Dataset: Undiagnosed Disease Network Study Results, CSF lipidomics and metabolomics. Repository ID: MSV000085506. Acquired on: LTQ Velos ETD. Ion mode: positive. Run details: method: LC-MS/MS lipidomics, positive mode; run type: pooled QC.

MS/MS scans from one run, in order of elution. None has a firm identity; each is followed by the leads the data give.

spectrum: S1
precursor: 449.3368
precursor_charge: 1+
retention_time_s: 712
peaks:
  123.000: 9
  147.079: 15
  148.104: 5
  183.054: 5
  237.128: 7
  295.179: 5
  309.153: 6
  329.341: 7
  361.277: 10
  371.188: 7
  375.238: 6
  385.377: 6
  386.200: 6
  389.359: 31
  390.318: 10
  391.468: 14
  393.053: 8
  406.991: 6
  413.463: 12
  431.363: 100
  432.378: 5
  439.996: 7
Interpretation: The ion is C26H45N2O4+. A better scan would help confirm this. Much of the strong signal is not assigned to this ion.

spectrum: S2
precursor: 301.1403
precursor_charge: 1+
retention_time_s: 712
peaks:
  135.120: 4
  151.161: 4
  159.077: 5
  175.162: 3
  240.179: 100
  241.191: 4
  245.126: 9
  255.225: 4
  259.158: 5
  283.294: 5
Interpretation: The ion is C16H22NaO4+. A better scan would help confirm this.

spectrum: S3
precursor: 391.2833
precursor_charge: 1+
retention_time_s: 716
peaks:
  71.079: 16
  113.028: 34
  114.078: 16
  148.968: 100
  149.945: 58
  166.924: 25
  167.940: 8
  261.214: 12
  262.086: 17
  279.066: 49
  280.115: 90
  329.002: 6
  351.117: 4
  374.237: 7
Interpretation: Ion formula probably C24H39O4+. A better scan would help confirm this. Much of the strong signal is not assigned to this ion.

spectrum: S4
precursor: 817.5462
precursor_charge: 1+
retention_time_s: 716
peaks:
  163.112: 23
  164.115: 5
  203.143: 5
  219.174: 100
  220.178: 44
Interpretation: C48H73N4O7+; most likely C48H69N3O7 as [M+NH4]+. No structure assigned. Confidence 0.73.
Assigned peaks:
  163.112 = C11H15O+
  203.143 = C14H19O+
  219.174 = C15H23O+
Possible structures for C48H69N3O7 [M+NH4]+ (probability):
  6% CC(C)(C)c1cc(Cn2c(=O)n(Cc3cc(C(C)(C)C)c(O)c(C(C)(C)C)c3)c(=O)n(Cc3cc(C(C)(C)C)c(O)c(C(C)(C)CO)c3)c2=O)cc(C(C)(C)C)c1O (in silico)
  6% CC(C)(C)c1cc(Cn2c(=O)n(Cc3cc(C(C)(C)C)c(O)c(C(C)(C)C)c3)c(=O)n(C(O)c3cc(C(C)(C)C)c(O)c(C(C)(C)C)c3)c2=O)cc(C(C)(C)C)c1O (in silico)
  88% other

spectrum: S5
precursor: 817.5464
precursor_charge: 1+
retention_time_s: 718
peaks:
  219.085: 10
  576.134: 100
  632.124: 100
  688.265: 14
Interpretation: Ion formula probably C48H73N4O7+. A better scan would help confirm this. Much of the strong signal is not assigned to this ion.

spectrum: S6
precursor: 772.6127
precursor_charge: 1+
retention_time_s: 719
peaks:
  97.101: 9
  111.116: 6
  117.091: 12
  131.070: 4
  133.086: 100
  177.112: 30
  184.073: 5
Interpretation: Tentatively CCCCCCCCCCCCCCCCCCOCCOCCOCCOCCOCCOCCOCCOCCOCCOCCOCCO or a related isomer (C40H82O12, [M+NH4]+). Class: Organooxygen compounds. Confidence 0.60.
Assigned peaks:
  97.101 = C7H13+
  111.116 = C8H15+
  117.091 = C6H13O2+
  131.070 = C6H11O3+
  133.086 = C6H13O3+
  177.112 = C8H17O4+
Possible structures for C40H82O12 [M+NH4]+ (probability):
  60% CCCCCCCCCCCCCCCCCCOCCOCCOCCOCCOCCOCCOCCOCCOCCOCCOCCO
  40% other

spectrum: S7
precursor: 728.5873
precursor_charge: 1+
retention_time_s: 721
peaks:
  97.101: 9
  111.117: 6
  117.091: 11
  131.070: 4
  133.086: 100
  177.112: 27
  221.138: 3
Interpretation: Tentatively CCCCCCCCCCCCCCCCCCOCCOCCOCCOCCOCCOCCOCCOCCOCCOCCO or a related isomer (C38H78O11, [M+NH4]+). Class: Organooxygen compounds. Confidence 0.63.
Assigned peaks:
  97.101 = C7H13+
  111.117 = C8H15+
  117.091 = C6H13O2+
  131.070 = C6H11O3+
Possible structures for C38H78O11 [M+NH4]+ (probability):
  63% CCCCCCCCCCCCCCCCCCOCCOCCOCCOCCOCCOCCOCCOCCOCCOCCO
  37% other

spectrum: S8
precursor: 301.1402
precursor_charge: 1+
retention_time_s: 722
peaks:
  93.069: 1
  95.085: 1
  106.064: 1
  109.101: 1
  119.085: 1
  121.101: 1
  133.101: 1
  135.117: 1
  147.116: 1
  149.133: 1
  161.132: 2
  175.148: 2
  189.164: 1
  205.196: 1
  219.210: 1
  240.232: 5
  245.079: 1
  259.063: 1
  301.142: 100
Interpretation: Ion formula probably C16H22NaO4+. Confidence 0.55.
Assigned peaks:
  93.069 = C7H9+
  95.085 = C7H11+
  109.101 = C8H13+
  119.085 = C9H11+
  121.101 = C9H13+
  133.101 = C10H13+
  135.117 = C10H15+
  147.116 = C11H15+
  149.133 = C11H17+
  161.132 = C12H17+
  175.148 = C13H19+
  189.164 = C14H21+
  245.079 = C12H14NaO4+ loss of C4H8
  301.142 = C16H22NaO4+ (precursor)

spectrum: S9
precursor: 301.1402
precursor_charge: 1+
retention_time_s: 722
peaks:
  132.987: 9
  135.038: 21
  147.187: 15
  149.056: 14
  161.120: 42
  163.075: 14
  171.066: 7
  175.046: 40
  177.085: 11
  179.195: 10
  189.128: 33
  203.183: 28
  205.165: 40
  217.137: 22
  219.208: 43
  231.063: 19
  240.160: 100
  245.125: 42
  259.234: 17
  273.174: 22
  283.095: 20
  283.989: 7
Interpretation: Ion formula probably C16H22NaO4+.

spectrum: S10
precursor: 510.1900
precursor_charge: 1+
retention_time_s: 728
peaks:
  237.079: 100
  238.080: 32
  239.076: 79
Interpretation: Ranked ion formulas (unconfirmed): C23H32N3O8S+ (96% of fragment height). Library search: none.

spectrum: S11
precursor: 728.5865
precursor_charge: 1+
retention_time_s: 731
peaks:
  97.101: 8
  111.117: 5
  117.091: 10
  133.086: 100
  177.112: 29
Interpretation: Tentatively CCCCCCCCCCCCCCCCCCOCCOCCOCCOCCOCCOCCOCCOCCOCCOCCO or a related isomer (C38H78O11, [M+NH4]+). Class: Organooxygen compounds. Confidence 0.63.
Assigned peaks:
  97.101 = C7H13+
  111.117 = C8H15+
  117.091 = C6H13O2+
Possible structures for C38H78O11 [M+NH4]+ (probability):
  63% CCCCCCCCCCCCCCCCCCOCCOCCOCCOCCOCCOCCOCCOCCOCCOCCO
  37% other

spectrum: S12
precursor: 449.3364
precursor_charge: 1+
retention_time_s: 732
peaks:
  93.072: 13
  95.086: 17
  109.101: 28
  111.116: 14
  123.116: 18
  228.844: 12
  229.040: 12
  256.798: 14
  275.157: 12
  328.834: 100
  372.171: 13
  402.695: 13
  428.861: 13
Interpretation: The ion is C26H45N2O4+. A better scan would help confirm this.

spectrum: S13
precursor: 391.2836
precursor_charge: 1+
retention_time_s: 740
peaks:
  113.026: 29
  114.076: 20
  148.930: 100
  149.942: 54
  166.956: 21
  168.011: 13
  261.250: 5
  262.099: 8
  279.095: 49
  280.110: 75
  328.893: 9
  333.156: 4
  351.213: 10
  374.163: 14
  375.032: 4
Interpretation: Ion formula probably C24H39O4+. A better scan would help confirm this. Much of the strong signal is not assigned to this ion.

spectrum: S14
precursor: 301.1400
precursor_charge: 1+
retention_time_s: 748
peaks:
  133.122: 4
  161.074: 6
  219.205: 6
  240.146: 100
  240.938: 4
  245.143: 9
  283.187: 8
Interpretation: Ion formula probably C16H22NaO4+. A better scan would help confirm this.

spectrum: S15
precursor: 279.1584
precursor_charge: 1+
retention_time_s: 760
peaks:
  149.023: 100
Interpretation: C16H23O4+; most likely C16H22O4 as [M+H]+. No structure assigned. Class: Benzene and substituted derivatives. A better scan would help confirm this. Confidence 0.89.
Assigned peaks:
  149.023 = C8H5O3+
Possible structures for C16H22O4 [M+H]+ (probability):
  14% Octyl hydrogen phthalate, CCCCCCCCOC(=O)c1ccccc1C(=O)O
  6% Dibutyl phthalate, CCCCOC(=O)c1ccccc1C(=O)OCCCC
  5% Diisobutyl phthalate, CC(C)COC(=O)c1ccccc1C(=O)OCC(C)C
  75% other

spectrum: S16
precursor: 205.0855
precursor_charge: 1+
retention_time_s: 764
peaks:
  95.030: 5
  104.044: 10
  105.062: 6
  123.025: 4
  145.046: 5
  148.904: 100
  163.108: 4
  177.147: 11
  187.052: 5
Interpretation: Ion formula probably C12H13O3+. A better scan would help confirm this. Much of the strong signal is not assigned to this ion.

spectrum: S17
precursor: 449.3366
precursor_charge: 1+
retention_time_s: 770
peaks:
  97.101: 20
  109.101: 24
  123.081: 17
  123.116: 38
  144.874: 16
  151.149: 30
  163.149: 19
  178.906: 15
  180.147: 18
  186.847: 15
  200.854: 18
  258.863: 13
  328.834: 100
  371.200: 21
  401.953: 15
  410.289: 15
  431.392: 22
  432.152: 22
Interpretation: Ion formula probably C26H45N2O4+. A better scan would help confirm this.

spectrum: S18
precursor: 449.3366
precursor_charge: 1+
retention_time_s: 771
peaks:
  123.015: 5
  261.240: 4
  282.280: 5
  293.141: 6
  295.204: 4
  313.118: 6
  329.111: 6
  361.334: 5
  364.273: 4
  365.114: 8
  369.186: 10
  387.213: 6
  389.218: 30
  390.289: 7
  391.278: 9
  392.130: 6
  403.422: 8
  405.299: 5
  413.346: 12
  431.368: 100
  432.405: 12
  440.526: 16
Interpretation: Ion formula probably C26H45N2O4+. A better scan would help confirm this. Much of the strong signal is not assigned to this ion.

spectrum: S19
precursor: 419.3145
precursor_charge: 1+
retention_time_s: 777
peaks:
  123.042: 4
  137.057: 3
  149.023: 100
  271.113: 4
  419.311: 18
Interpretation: C26H43O4+; most likely C26H42O4 as [M+H]+. No structure assigned. Class: Benzene and substituted derivatives. Confidence 0.81.
Assigned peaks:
  149.023 = C8H5O3+
  419.311 = C26H43O4+ (precursor)
Possible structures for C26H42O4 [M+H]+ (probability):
  9% Diisononyl phthalate, CC(C)CCCCCCOC(=O)c1ccccc1C(=O)OCCCCCCC(C)C
  6% Octyl decyl phthalate, CCCCCCCCCCOC(=O)c1ccccc1C(=O)OCCCCCCCC
  5% 2-O-(5-methylhexyl) 1-O-undecyl benzene-1,2-dicarboxylate, CCCCCCCCCCCOC(=O)c1ccccc1C(=O)OCCCCC(C)C
  4% 1-O-dodecyl 2-O-(4-methylpentyl) benzene-1,2-dicarboxylate, CCCCCCCCCCCCOC(=O)c1ccccc1C(=O)OCCCC(C)C
  4% Dinonyl phthalate, CCCCCCCCCOC(=O)c1ccccc1C(=O)OCCCCCCCCC
  72% other

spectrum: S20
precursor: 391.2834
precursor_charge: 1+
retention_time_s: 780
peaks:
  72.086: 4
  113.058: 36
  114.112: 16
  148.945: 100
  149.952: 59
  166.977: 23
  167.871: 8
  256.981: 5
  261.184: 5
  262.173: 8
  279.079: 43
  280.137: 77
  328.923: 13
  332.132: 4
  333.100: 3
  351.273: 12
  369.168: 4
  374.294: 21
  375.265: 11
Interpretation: Ion formula probably C24H39O4+. Much of the strong signal is not assigned to this ion.

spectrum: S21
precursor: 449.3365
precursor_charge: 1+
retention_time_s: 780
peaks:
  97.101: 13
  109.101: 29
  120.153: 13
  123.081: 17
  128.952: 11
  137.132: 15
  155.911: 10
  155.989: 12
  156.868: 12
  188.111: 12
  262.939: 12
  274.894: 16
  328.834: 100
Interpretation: Ion formula probably C26H45N2O4+. A better scan would help confirm this.

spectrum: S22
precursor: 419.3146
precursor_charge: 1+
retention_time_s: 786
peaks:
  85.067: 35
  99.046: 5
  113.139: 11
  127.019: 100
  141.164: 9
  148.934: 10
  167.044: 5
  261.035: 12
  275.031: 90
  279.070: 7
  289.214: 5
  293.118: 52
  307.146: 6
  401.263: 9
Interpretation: The ion is C26H43O4+. A better scan would help confirm this. Much of the strong signal is not assigned to this ion.
